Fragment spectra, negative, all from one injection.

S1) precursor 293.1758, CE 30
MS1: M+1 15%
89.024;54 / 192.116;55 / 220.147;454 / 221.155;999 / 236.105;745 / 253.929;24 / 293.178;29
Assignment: Ranked ion formulas (unconfirmed): C17H25O4- 0.88. Under C17H25O4-: fragments: 221.155 C14H21O2-, 89.024 C3H5O3-. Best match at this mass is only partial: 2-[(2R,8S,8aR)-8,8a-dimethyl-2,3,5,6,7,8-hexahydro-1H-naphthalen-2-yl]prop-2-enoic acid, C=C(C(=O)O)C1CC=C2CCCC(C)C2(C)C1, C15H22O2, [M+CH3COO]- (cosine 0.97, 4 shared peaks). tR 405 s.

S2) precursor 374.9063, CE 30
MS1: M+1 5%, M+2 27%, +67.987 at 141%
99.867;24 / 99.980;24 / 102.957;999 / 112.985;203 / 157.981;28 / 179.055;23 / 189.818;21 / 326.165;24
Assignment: Reads as salt cluster ion (C5H5O10ClNa5-). tR 404 s.

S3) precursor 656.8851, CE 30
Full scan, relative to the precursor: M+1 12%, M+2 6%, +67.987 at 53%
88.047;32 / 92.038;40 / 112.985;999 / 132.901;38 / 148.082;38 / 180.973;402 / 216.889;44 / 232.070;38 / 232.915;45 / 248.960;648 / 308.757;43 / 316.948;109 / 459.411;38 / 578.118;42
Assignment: Reads as inorganic or metal-containing ion. tR 403 s.

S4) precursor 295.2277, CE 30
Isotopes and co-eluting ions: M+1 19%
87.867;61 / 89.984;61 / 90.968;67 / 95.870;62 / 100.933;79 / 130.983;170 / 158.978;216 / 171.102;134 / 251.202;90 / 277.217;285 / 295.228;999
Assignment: The ion is C18H31O3-. May be an in-source fragment. tR 403 s.

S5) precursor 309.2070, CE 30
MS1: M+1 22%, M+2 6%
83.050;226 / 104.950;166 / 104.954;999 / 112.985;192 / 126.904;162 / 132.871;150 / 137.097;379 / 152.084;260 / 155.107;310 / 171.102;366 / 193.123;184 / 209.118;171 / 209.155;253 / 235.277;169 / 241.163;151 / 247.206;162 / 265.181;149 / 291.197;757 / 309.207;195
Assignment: The ion is C18H29O4-. tR 404 s.
Assigned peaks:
  309.207 C18H29O4- precursor
  291.197 C18H27O3- loss of H2O
  265.181 C16H25O3- loss of C2H4O
  247.206 C17H27O- loss of CH2O3
  209.155 C13H21O2-
  209.118 C12H17O3-
  193.123 C12H17O2-
  171.102 C9H15O3-
  155.107 C9H15O2-
  152.084 C9H12O2-•
  137.097 C9H13O-
  83.050 C5H7O-

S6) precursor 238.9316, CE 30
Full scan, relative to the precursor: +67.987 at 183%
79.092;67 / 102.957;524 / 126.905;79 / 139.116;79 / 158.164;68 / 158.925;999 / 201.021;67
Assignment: Reads as inorganic or metal-containing ion. This scan alone may not settle the call. tR 406 s.

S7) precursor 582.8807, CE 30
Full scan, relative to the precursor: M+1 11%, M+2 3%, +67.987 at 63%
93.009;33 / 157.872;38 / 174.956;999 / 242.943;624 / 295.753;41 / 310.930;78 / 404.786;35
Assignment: Reads as inorganic or metal-containing ion. tR 404 s.

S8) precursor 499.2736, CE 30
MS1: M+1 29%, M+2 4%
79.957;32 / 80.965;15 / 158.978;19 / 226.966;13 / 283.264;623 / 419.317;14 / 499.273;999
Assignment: Ion formula probably C26H43O7S-. tR 406 s.
Assigned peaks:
  499.273 C26H43O7S- precursor
  283.264 C18H35O2-

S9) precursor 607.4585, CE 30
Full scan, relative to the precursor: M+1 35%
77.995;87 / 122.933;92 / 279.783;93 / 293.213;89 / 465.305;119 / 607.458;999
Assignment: Ion formula probably C36H63O7-. This scan alone may not settle the call. tR 406 s.

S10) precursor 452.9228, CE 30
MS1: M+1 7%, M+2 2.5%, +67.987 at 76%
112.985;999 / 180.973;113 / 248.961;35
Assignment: Reads as salt cluster ion (C7H7O14Na6-). tR 407 s.

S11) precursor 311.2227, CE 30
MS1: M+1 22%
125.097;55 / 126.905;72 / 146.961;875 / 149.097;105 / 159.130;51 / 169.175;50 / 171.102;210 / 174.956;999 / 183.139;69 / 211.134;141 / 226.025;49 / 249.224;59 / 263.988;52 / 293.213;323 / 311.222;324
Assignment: Ion formula probably C18H31O4-. Much of the strong signal is not assigned to this ion. tR 403 s.

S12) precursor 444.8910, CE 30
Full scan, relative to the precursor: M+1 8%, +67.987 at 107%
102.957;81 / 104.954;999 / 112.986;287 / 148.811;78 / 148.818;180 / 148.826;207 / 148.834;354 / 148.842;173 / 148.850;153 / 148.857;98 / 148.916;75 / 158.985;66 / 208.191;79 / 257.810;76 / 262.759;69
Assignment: Reads as inorganic or metal-containing ion. tR 402 s.

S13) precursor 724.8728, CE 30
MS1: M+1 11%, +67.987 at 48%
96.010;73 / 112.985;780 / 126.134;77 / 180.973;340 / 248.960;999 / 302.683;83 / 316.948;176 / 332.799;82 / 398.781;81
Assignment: Reads as salt cluster ion (C11H7O18F6Na8-). tR 405 s.

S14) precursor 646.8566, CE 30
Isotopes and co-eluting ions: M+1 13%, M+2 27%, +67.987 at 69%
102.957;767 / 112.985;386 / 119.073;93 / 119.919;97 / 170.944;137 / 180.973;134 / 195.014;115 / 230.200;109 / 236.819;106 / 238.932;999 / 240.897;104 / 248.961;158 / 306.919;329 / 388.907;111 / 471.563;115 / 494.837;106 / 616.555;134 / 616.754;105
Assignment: Reads as inorganic or metal-containing ion. tR 405 s.

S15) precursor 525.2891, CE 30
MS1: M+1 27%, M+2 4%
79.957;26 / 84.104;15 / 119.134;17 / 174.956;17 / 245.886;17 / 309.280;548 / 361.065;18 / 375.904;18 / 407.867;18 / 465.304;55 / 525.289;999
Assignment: Ranked ion formulas (unconfirmed): C28H45O7S- 0.14. tR 404 s.

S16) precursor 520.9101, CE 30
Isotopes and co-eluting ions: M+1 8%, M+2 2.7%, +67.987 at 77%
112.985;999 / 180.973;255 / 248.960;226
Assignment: Reads as inorganic or metal-containing ion. tR 403 s.

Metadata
Organism: Helicoverpa armigera
Mass spectrometer: Thermo Fusion Tribrid Orbitrap
Sample metadata: medium: artificial diet; method: negative mode; time: late response (48 h); treatment: artificial diet (control); material: whole larvae; chromatography: Reversed phase; ACQUITY UPLC HSS T3 (100 x 2.1mm,1.8um)
Dataset: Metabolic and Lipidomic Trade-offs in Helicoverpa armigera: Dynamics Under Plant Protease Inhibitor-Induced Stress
